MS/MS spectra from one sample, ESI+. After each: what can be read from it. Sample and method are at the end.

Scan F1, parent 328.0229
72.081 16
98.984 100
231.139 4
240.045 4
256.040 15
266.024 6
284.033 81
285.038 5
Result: Losses from the precursor: CO2 to 284.033. Low-mass fragments fit 72.081 C4H10N+. Elutes at 433 s.

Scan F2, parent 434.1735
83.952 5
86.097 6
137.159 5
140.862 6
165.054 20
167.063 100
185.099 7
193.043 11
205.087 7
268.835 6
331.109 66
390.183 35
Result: Low-mass fragments fit 86.097 C5H12N+. Ranked ion formulas (unconfirmed): C21H28N3O5S+ 0.33. Elutes at 430 s.

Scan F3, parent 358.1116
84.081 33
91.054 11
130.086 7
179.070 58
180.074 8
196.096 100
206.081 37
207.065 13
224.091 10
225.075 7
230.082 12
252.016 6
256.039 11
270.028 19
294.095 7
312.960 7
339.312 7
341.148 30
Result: Ion formula probably C15H20NO9+. The call may need more than this one scan. Estimated probability 0.61. Elutes at 425 s.

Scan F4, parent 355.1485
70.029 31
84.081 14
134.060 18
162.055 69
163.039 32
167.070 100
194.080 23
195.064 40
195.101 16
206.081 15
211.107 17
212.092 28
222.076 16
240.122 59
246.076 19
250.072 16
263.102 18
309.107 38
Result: Losses from the precursor: C2H6O to 309.107. Peaks explained: 240.122 C12H18NO4+, 195.064 C10H11O4+, 167.070 C9H11O3+, 162.055 C9H8NO2+. C16H23N2O7+; most likely C16H22N2O7 as [M+H]+. No structure assigned. Estimated probability 0.75. Elutes at 434 s.

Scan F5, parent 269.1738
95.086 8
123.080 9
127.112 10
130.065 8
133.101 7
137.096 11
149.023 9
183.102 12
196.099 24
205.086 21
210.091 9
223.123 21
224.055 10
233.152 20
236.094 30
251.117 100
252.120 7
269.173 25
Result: Ion formula probably C15H25O4+. This ion alone may not settle the call. Much of the strong signal is not assigned to this ion. Elutes at 434 s.

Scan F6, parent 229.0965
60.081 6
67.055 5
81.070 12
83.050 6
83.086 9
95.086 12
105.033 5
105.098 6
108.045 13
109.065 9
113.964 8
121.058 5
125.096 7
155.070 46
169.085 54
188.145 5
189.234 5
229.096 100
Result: Low-mass fragments fit 108.045 C6H6NO+, 95.086 C7H11+, 81.070 C6H9+. Elutes at 433 s.

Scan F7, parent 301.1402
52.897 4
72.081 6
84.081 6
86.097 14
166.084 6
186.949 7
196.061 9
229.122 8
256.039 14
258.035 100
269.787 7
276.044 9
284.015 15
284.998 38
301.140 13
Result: Low-mass fragments fit 86.097 C5H12N+, 84.081 C5H10N+, 72.081 C4H10N+. Elutes at 428 s.

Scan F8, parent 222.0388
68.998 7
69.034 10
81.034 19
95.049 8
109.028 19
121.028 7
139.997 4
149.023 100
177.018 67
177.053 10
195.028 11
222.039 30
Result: Losses from the precursor: HCN to 195.028, CH3NO to 177.018. Assigned ions: 177.018 C9H5O4+, 149.023 C8H5O3+, 109.028 C6H5O2+, 81.034 C5H5O+. Ion formula probably C10H8NO5+. Estimated probability 0.81. Elutes at 431 s.

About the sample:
Listed for the study as a whole: Bacteria, Fungi
Mass spectrometer: Q Exactive Plus
Study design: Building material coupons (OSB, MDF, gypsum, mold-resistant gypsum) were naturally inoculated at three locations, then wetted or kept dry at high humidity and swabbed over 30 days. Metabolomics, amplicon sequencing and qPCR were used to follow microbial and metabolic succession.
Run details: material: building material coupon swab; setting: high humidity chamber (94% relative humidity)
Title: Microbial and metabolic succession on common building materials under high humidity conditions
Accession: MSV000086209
